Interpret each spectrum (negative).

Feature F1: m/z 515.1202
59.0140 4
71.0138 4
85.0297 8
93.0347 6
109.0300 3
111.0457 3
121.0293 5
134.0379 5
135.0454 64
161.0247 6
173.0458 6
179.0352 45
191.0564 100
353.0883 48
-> [M-H]- of C25H24O12, probably 3,4-di-O-caffeoylquinic acid, O=C(C=Cc1ccc(O)c(O)c1)OC1CC(O)(C(=O)O)CC(O)C1OC(=O)C=Cc1ccc(O)c(O)c1. Class: Organooxygen compounds. Confidence 0.76. CE 27.5.
Peak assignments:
71.0138 C3H3O2-
85.0297 C4H5O2-
93.0347 C6H5O-
121.0293 C7H5O2-
135.0454 C8H7O2- from *C=Cc1ccc(O)c(O)c1
161.0247 C9H5O3- from *C(=O)C=Cc1ccc(O)c(O)c1
173.0458 C7H9O5-
179.0352 C9H7O4- caffeate
191.0564 C7H11O6- quinate
353.0883 C16H17O9-
Possible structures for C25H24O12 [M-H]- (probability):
3,4-di-O-caffeoylquinic acid, O=C(C=Cc1ccc(O)c(O)c1)OC1CC(O)(C(=O)O)CC(O)C1OC(=O)C=Cc1ccc(O)c(O)c1 (0.76)
Isochlorogenic acid A, O=C(C=Cc1ccc(O)c(O)c1)OC1CC(O)(C(=O)O)CC(OC(=O)C=Cc2ccc(O)c(O)c2)C1O (0.05)
something else (0.19)

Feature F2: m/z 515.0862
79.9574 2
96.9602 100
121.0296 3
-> Ion formula probably C21H23O13S-. Confidence 0.52. CE 27.5.
Peak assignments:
96.9602 HO4S-

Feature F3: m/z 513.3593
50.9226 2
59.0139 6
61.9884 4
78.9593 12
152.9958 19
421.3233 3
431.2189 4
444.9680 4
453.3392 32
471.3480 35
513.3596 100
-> Ion formula probably C32H49O5-. Confidence 0.86. CE 27.5.
Peak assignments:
59.0139 C2H3O2-
453.3392 C30H45O3- loss of C2H4O2
471.3480 C30H47O4- loss of C2H2O
513.3596 C32H49O5- precursor

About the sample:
Species named by the depositors: Prunus persica
Mass spectrometer: Q Exactive
Study: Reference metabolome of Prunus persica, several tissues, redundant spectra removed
